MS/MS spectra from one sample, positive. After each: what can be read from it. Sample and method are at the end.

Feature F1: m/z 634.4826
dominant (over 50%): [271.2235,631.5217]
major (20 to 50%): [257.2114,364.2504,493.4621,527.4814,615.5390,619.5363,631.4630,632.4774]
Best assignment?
Tentative composition C34H69NO7P+. A better scan would help confirm this. Eluted at 13.0 min.

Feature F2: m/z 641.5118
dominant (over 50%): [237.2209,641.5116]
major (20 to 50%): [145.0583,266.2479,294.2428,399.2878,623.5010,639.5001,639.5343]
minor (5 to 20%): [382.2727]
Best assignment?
Neutral losses: H2O to 623.5010. No confident formula. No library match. Eluted at 13.0 min.

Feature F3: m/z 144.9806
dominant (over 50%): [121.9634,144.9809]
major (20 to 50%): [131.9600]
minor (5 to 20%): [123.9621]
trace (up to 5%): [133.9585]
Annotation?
Likely inorganic or metal-containing ion. Eluted at 13.0 min.

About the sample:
Sample origin: Mus musculus
Instrument: maXis
Preparation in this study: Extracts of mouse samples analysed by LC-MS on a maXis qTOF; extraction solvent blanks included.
Run details: model: MUP-uPA; genotype: Iga knockout
Study: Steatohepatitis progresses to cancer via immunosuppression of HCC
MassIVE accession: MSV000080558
